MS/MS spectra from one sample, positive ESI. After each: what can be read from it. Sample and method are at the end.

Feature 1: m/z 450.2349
s, >30%: 155.0701, 433.2063 [C20H33O10+] | m, 5-30%: 434.2096, 173.0809 [C8H13O4+], 217.1101 [C13H15NO2+•], 111.0454 [C6H7O2+], 156.0758, 389.1873 | w, <5%: 83.0500, 129.0558, 218.1131, 265.0641, 237.1269, 227.0570
Result: Likely 1,4,7,14,17,20-hexaoxacyclohexacosane-8,13,21,26-tetrone, O=C1CCCCC(=O)OCCOCCOC(=O)CCCCC(=O)OCCOCCO1 (C20H32O10, [M+NH4]+). Likely class: Carboxylic acids and derivatives. Retention 130 s.
Candidates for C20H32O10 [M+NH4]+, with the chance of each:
1,4,7,14,17,20-hexaoxacyclohexacosane-8,13,21,26-tetrone, O=C1CCCCC(=O)OCCOCCOC(=O)CCCCC(=O)OCCOCCO1 (73%)
none of these (27%)

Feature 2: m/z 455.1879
s, >30%: 239.0886 [C10H16NaO5+], 455.1883 [C20H32NaO10+ precursor] | m, 5-30%: 240.0921 | w, <5%: 241.0937
Result: Best ion formula, uncertain: C20H32NaO10+. This ion alone may not settle the call. Retention 155 s.

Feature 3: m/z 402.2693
s, >30%: 103.0757 [C5H11O2+ (piece *CCOCCOC)], 89.0602 [C4H9O2+], 133.0859, 147.1015 [C7H15O3+ (piece *CCOCCOCCOC)] | m, 5-30%: 385.2425 [C17H37O9+], 177.1119 [C8H17O4+], 386.2462, 104.0790, 149.0709 | w, <5%: 134.0892, 123.0916, 90.0635, 148.1049, 87.0444
Result: Likely COCCOCCOCCOCCOCCOCCOCCOCCO (C17H36O9, [M+NH4]+). Likely class: Organooxygen compounds. Retention 149 s.
Candidates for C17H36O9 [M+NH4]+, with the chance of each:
COCCOCCOCCOCCOCCOCCOCCOCCO (77%)
none of these (23%)

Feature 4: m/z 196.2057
s, >30%: 196.2058 [C13H26N+ precursor] | m, 5-30%: 114.1279 [C7H16N+ (piece *N(C)C1CCCCC1)], 83.0860 [C6H11+ (piece *C1CCCCC1)] | w, <5%: 115.1312
Result: Likely N,N-Dicyclohexylmethylamine, CN(C1CCCCC1)C1CCCCC1 (C13H25N, [M+H]+). Likely class: Organonitrogen compounds. Retention 160 s.
Candidates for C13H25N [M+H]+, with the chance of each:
N,N-Dicyclohexylmethylamine, CN(C1CCCCC1)C1CCCCC1 (88%)
N-hept-6-enylcyclohexanamine, C=CCCCCCNC1CCCCC1 (5%)
none of these (7%)

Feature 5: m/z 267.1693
s, >30%: 167.0813 [C8H11N2O2+], 83.0860 [C6H11+] | m, 5-30%: 149.0708 [C8H9N2O+], 168.0849, 193.0969 [C10H13N2O2+], 121.0761 [C7H9N2+] | w, <5%: 123.0917 [C7H11N2+], 124.0757, 249.1592, 150.0746, 84.0893, 179.0814, 106.0653, 194.1001
Result: Best ion formula, uncertain: C14H23N2O3+. Retention 147 s.

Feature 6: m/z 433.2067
s, >30%: 155.0701, 433.2076 [C20H33O10+ precursor] | m, 5-30%: 173.0808 [C8H13O4+], 217.1068 [C10H17O5+], 111.0443 [C6H7O2+], 156.0736, 389.1805 [C18H29O9+], 83.0497 [C5H7O+] | w, <5%: 129.0545 [C6H9O3+], 127.0755 [C7H11O2+], 202.1072, 102.0917, 113.0600, 261.1327
Result: [M+H]+ of C20H32O10; best candidate, uncertain: 1,4,7,14,17,20-hexaoxacyclohexacosane-8,13,21,26-tetrone, O=C1CCCCC(=O)OCCOCCOC(=O)CCCCC(=O)OCCOCCO1. Likely class: Carboxylic acids and derivatives. Retention 139 s.
Candidates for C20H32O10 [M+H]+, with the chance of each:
1,4,7,14,17,20-hexaoxacyclohexacosane-8,13,21,26-tetrone, O=C1CCCCC(=O)OCCOCCOC(=O)CCCCC(=O)OCCOCCO1 (67%)
none of these (33%)

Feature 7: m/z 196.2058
s, >30%: 196.2058 [C13H26N+ precursor] | m, 5-30%: 114.1279 [C7H16N+ (piece *N(C)C1CCCCC1)], 83.0860 [C6H11+ (piece *C1CCCCC1)] | w, <5%: 115.1313
Result: Likely N,N-Dicyclohexylmethylamine, CN(C1CCCCC1)C1CCCCC1 (C13H25N, [M+H]+). Likely class: Organonitrogen compounds. Retention 154 s.
Candidates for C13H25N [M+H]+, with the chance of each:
N,N-Dicyclohexylmethylamine, CN(C1CCCCC1)C1CCCCC1 (88%)
N-hept-6-enylcyclohexanamine, C=CCCCCCNC1CCCCC1 (5%)
none of these (7%)

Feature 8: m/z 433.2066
s, >30%: 155.0701, 433.2072 [C20H33O10+ precursor] | m, 5-30%: 173.0807 [C8H13O4+], 217.1069 [C10H17O5+], 111.0443 [C6H7O2+], 156.0735, 389.1799 [C18H29O9+], 83.0497 [C5H7O+] | w, <5%: 129.0547 [C6H9O3+], 89.0602 [C4H9O2+], 103.0757, 127.0754, 101.0601, 261.1327
Result: [M+H]+ of C20H32O10; best candidate, uncertain: 1,4,7,14,17,20-hexaoxacyclohexacosane-8,13,21,26-tetrone, O=C1CCCCC(=O)OCCOCCOC(=O)CCCCC(=O)OCCOCCO1. Likely class: Carboxylic acids and derivatives. Retention 146 s.
Candidates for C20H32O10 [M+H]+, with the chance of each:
1,4,7,14,17,20-hexaoxacyclohexacosane-8,13,21,26-tetrone, O=C1CCCCC(=O)OCCOCCOC(=O)CCCCC(=O)OCCOCCO1 (67%)
none of these (33%)

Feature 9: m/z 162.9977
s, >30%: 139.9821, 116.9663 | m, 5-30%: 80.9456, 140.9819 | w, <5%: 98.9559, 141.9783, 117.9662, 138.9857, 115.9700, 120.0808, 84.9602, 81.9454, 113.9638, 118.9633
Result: Reads as inorganic or metal-containing ion. Retention 127 s.

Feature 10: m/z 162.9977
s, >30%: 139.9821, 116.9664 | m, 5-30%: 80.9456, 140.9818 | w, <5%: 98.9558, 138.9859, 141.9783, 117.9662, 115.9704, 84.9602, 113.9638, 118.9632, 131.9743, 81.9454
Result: Reads as inorganic or metal-containing ion. Retention 141 s.

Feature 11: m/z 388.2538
s, >30%: 89.0602 [C4H9O2+], 155.0701, 133.0860, 173.0808 [C8H13O4+], 371.2273 [C16H35O9+] | m, 5-30%: 177.1122 [C8H17O4+], 217.1071, 111.0443 [C6H7O2+], 372.2375, 127.0768 [C7H11O2+], 123.0931, 129.0555 [C6H9O3+] | w, <5%: 156.0743, 90.0640
Result: [M+NH4]+ of C16H34O9; best candidate, uncertain: Octaethylene glycol, OCCOCCOCCOCCOCCOCCOCCOCCO. Retention 128 s.
Candidates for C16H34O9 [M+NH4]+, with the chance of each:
Octaethylene glycol, OCCOCCOCCOCCOCCOCCOCCOCCO (54%)
none of these (46%)

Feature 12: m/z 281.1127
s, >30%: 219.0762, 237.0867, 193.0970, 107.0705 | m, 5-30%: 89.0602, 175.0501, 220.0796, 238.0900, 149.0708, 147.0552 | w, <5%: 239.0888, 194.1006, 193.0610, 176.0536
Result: Fragments with one fitting formula: 107.0705 C4H11O3+, 89.0602 C4H9O2+. Ranked ion formulas (unconfirmed): C13H17N2O5+ (76% of fragment height). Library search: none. Retention 140 s.

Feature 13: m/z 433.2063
s, >30%: 155.0701, 433.2064 [C20H33O10+ precursor] | m, 5-30%: 173.0807 [C8H13O4+], 217.1069 [C10H17O5+], 111.0443 [C6H7O2+], 156.0735, 389.1809 [C18H29O9+], 83.0496 [C5H7O+] | w, <5%: 127.0754 [C7H11O2+], 129.0547 [C6H9O3+], 218.1098, 390.1837, 113.0599, 261.1332
Result: [M+H]+ of C20H32O10; best candidate, uncertain: 1,4,7,14,17,20-hexaoxacyclohexacosane-8,13,21,26-tetrone, O=C1CCCCC(=O)OCCOCCOC(=O)CCCCC(=O)OCCOCCO1. Likely class: Carboxylic acids and derivatives. Retention 128 s.
Candidates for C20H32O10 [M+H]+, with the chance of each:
1,4,7,14,17,20-hexaoxacyclohexacosane-8,13,21,26-tetrone, O=C1CCCCC(=O)OCCOCCOC(=O)CCCCC(=O)OCCOCCO1 (67%)
none of these (33%)

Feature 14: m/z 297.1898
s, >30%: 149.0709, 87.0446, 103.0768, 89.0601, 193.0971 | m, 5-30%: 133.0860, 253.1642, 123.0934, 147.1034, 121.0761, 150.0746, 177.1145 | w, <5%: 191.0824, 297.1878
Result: Best ion formula, uncertain: C13H29O7+. Retention 137 s.

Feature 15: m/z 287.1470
s, >30%: 287.1473 [C13H20N4NaO2+ precursor], 214.0585 [C9H9N3NaO2+] | m, 5-30%: 237.9115, 90.9780 | w, <5%: 263.9081, 215.0636, 265.9064, 261.1377, 208.8841, 84.9608, 155.0714, 220.9375, 264.8758, 103.0767
Result: Best ion formula, uncertain: C13H20N4NaO2+. This ion alone may not settle the call. Retention 139 s.

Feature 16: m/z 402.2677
s, >30%: 103.0757 [C5H11O2+ (piece *CCOCCOC)], 89.0602 [C4H9O2+], 133.0859, 147.1015 [C7H15O3+ (piece *CCOCCOCCOC)] | m, 5-30%: 385.2433 [C17H37O9+], 149.0709, 177.1123 [C8H17O4+], 123.0919, 387.1593, 193.0998, 386.2534, 87.0452 [C4H7O2+] | w, <5%: 134.0909, 104.0800
Result: Likely COCCOCCOCCOCCOCCOCCOCCOCCO (C17H36O9, [M+NH4]+). Likely class: Organooxygen compounds. Retention 156 s.
Candidates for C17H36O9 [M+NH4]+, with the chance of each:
COCCOCCOCCOCCOCCOCCOCCOCCO (76%)
none of these (24%)

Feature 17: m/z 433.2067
s, >30%: 155.0702, 433.2071 [C20H33O10+ precursor] | m, 5-30%: 173.0808 [C8H13O4+], 217.1070 [C10H17O5+], 182.1904, 111.0443 [C6H7O2+], 156.0736, 389.1802 [C18H29O9+], 83.0497 [C5H7O+] | w, <5%: 129.0548 [C6H9O3+], 127.0756 [C7H11O2+], 183.1938, 101.0601, 390.1815
Result: [M+H]+ of C20H32O10; best candidate, uncertain: 1,4,7,14,17,20-hexaoxacyclohexacosane-8,13,21,26-tetrone, O=C1CCCCC(=O)OCCOCCOC(=O)CCCCC(=O)OCCOCCO1. Likely class: Carboxylic acids and derivatives. Retention 152 s.
Candidates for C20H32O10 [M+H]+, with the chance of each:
1,4,7,14,17,20-hexaoxacyclohexacosane-8,13,21,26-tetrone, O=C1CCCCC(=O)OCCOCCOC(=O)CCCCC(=O)OCCOCCO1 (67%)
none of these (33%)

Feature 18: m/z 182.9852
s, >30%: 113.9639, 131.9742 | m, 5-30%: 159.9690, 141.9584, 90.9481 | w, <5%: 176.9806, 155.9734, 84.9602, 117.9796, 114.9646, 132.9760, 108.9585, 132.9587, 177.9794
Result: Reads as inorganic or metal-containing ion. Retention 129 s.

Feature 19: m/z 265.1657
s, >30%: 265.1657 [C13H21N4O2+ precursor], 100.0761 [C5H10NO+], 103.0756 [C5H11O2+], 248.1433, 89.0611 | m, 5-30%: 75.1011, 167.0837, 149.0729, 237.9102, 118.1238 [C6H16NO+], 184.1351, 133.0869, 249.1103, 83.0869 [C6H11+]
Result: C13H21N4O2+; most likely C13H20N4O2 as [M+H]+. No structure assigned. Likely class: Benzene and substituted derivatives. This scan alone may not settle the call. Retention 140 s.

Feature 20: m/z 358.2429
s, >30%: 103.0757 [C5H11O2+ (piece *CCOCCOC)], 89.0602 [C4H9O2+], 133.0859, 147.1014 [C7H15O3+ (piece *CCOCCOCCOC)], 341.2165 [C15H33O8+] | m, 5-30%: 177.1120 [C8H17O4+], 342.2199, 104.0790 | w, <5%: 134.0892, 90.0634, 148.1048, 297.1902, 253.1642, 87.0445
Result: Likely COCCOCCOCCOCCOCCOCCOCCO (C15H32O8, [M+NH4]+). Retention 135 s.
Candidates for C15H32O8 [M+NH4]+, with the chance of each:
COCCOCCOCCOCCOCCOCCOCCO (76%)
none of these (24%)

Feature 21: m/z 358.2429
s, >30%: 103.0757 [C5H11O2+ (piece *CCOCCOC)], 89.0602 [C4H9O2+], 133.0860, 147.1015 [C7H15O3+ (piece *CCOCCOCCOC)], 341.2168 [C15H33O8+] | m, 5-30%: 177.1121 [C8H17O4+], 342.2206, 104.0790 | w, <5%: 134.0894, 90.0636, 123.0919, 148.1069, 87.0446, 297.1958
Result: Likely COCCOCCOCCOCCOCCOCCOCCO (C15H32O8, [M+NH4]+). Likely class: Organooxygen compounds. Retention 141 s.
Candidates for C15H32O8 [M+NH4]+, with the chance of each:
COCCOCCOCCOCCOCCOCCOCCO (76%)
none of these (24%)

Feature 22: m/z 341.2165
s, >30%: 103.0757 [C5H11O2+], 89.0602 [C4H9O2+], 133.0859 | m, 5-30%: 147.1014 [C7H15O3+], 177.1119 [C8H17O4+], 104.0790 | w, <5%: 90.0635, 134.0894, 87.0445, 341.2158 [C15H33O8+ precursor], 148.1043, 107.0708, 117.0912, 243.1470
Result: [M+H]+ of C15H32O8; a weak lead is COCCOCCOCCOCCOCCOCCOCCO or something close to it. Likely class: Organooxygen compounds. Retention 138 s.
Candidates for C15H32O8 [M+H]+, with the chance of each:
COCCOCCOCCOCCOCCOCCOCCO (41%)
none of these (59%)

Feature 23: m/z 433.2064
s, >30%: 155.0701, 433.2064 [C20H33O10+ precursor] | m, 5-30%: 173.0807 [C8H13O4+], 217.1069 [C10H17O5+], 111.0443 [C6H7O2+], 156.0736, 389.1801 [C18H29O9+], 83.0497 [C5H7O+] | w, <5%: 127.0756 [C7H11O2+], 129.0547, 261.1331, 199.0964, 174.0840, 218.1102
Result: [M+H]+ of C20H32O10; best candidate, uncertain: 1,4,7,14,17,20-hexaoxacyclohexacosane-8,13,21,26-tetrone, O=C1CCCCC(=O)OCCOCCOC(=O)CCCCC(=O)OCCOCCO1. Likely class: Carboxylic acids and derivatives. Retention 157 s.
Candidates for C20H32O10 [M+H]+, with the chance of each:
1,4,7,14,17,20-hexaoxacyclohexacosane-8,13,21,26-tetrone, O=C1CCCCC(=O)OCCOCCOC(=O)CCCCC(=O)OCCOCCO1 (67%)
none of these (33%)

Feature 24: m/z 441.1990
s, >30%: 441.2009 [C23H26N6NaO2+ precursor] | m, 5-30%: 319.1158 [C16H16N4NaO2+] | w, <5%: 140.0692 [C5H11NNaO2+], 209.8097, 320.1238 [C16H17N4NaO2+•]
Result: Best ion formula, uncertain: C23H26N6NaO2+. This ion alone may not settle the call. Retention 132 s.

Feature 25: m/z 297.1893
s, >30%: 103.0757 [C5H11O2+], 89.0602 [C4H9O2+], 149.0710, 133.0860 | m, 5-30%: 251.1499 [C11H23O6+], 147.1015 [C7H15O3+], 252.1530, 150.0746, 297.1902 [C13H29O7+ precursor], 275.0163, 104.0801, 123.0934, 177.1146, 253.0593
Result: [M+H]+ of C13H28O7; a weak lead is hexaethylene glycol monomethyl ether, COCCOCCOCCOCCOCCOCCO or something close to it. Likely class: Organooxygen compounds. Retention 153 s.
Candidates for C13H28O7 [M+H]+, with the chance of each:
hexaethylene glycol monomethyl ether, COCCOCCOCCOCCOCCOCCO (44%)
none of these (56%)

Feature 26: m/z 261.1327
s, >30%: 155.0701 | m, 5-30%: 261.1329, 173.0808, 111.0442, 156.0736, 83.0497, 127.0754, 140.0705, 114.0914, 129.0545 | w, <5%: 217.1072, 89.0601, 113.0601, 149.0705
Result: Likely magnesium adduct ion: MgC12H19N3O2+. Retention 123 s.

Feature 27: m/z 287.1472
s, >30%: 287.1475 [C13H20N4NaO2+ precursor], 214.0585 [C9H9N3NaO2+] | m, 5-30%: 215.0618 | w, <5%: 128.0706, 232.0685, 270.1212, 100.0760, 99.0444, 155.0699
Result: Best ion formula, uncertain: C13H20N4NaO2+. This ion alone may not settle the call. Retention 159 s.

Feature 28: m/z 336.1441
s, >30%: 336.1428 [C16H19N5NaO2+ precursor] | m, 5-30%: 214.0620 | w, <5%: 145.0754 [C9H9N2+], 188.0822 [C10H10N3O+], 319.1212, 192.0793 [C12H11NNa+]
Result: C16H19N5NaO2+; most likely C16H19N5O2 as [M+Na]+. No structure assigned. Retention 126 s.

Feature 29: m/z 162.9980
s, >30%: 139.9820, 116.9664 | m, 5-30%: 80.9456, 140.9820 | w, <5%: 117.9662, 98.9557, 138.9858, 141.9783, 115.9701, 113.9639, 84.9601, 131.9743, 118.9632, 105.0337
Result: Reads as inorganic or metal-containing ion. Retention 132 s.

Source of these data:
Sample origin: Homo sapiens
Instrument: Q Exactive
Preparation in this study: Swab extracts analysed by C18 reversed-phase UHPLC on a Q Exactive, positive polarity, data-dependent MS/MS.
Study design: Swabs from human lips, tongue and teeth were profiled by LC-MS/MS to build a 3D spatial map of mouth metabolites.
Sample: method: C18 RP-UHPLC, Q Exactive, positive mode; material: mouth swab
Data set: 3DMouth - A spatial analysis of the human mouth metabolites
